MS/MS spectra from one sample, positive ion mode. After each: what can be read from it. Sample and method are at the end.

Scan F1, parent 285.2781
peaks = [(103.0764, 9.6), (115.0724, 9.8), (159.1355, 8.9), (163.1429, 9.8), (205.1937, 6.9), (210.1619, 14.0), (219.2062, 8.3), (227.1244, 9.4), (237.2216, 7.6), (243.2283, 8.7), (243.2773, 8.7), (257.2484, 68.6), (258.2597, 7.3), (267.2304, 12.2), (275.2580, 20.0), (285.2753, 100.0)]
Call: Mass differences fit C2H4 to 257.2484. Fragments with one fitting formula: 103.0764 C5H11O2+. Candidate ion formulas, none certain: C18H37O2+ (32% of fragment height). RT 8.7 min.

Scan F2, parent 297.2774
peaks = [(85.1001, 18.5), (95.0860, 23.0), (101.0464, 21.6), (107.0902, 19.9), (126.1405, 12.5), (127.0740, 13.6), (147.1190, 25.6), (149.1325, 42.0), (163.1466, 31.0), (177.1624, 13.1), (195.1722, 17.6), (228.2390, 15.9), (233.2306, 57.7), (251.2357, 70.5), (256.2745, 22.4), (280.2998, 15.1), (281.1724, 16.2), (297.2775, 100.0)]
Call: Likely the lipid FA 17:1 ethyl ester (C19H36O2, [M+H]+). RT 8.6 min.

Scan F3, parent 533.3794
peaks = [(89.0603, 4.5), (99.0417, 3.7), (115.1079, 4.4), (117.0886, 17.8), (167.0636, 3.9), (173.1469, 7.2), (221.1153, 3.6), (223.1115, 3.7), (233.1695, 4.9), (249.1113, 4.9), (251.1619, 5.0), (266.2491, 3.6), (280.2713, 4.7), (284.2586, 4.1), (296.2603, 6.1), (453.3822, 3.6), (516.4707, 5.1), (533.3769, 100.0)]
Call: Fragments with one fitting formula: 89.0603 C4H9O2+. RT 8.5 min.

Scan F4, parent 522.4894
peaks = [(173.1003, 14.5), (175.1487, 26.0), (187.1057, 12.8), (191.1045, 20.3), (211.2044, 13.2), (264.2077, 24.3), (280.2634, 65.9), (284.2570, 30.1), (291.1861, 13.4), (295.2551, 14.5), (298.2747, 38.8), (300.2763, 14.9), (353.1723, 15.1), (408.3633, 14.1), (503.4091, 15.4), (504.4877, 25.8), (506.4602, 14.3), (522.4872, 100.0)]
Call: Ion formula probably C33H64NO3+. This scan alone may not settle the call. RT 8.6 min.

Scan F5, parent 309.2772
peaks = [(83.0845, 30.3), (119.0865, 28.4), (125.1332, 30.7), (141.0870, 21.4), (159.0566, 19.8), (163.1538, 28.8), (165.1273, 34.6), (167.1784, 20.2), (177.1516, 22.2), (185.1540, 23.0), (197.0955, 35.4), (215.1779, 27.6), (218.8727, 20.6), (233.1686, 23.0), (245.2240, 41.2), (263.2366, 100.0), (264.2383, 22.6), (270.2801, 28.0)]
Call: Likely the lipid FA 18:2 ethyl ester (C20H36O2, [M+H]+). RT 8.6 min.

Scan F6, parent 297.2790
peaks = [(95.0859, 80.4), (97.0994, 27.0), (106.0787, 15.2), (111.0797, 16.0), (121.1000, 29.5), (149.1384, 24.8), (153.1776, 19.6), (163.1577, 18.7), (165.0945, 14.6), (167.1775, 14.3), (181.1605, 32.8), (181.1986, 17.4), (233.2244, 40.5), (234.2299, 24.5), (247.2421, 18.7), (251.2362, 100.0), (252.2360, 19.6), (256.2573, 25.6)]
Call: Mass differences fit C2H6O to 251.2362. Candidate ion formulas, none certain: C19H37O2+ (42% of fragment height). If right, neutral C19H36O2, [M+H]+. If C19H37O2+: fragment formulas: 251.2362 C17H31O+, 247.2421 C18H31+, 233.2244 C17H29+, 121.1000 C9H13+, 111.0797 C7H11O+, 95.0859 C7H11+. RT 8.6 min.

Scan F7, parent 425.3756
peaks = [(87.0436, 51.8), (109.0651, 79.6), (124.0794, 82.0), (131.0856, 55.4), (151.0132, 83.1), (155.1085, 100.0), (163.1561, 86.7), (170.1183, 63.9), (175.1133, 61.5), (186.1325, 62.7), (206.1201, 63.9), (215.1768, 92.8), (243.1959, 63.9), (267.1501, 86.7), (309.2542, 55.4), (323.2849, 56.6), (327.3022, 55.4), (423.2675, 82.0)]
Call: Composition C30H49O+; not identified further. This scan alone may not settle the call. RT 8.6 min.

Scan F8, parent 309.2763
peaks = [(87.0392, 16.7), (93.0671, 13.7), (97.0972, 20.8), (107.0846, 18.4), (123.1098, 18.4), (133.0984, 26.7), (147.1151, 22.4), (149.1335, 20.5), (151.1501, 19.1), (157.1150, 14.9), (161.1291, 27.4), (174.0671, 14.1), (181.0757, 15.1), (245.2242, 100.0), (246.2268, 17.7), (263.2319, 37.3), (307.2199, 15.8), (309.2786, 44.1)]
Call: Likely the lipid FA 18:2 ethyl ester (C20H36O2, [M+H]+). Much of the strong signal is not assigned to this ion. RT 8.6 min.

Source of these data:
Organism: Homo sapiens
Instrument: maXis
Preparation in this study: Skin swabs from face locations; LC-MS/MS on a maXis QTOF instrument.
Time: day 1, 24 hours after first use
Treatment: Colgate facial cleanser
Material: facial skin swab
Study: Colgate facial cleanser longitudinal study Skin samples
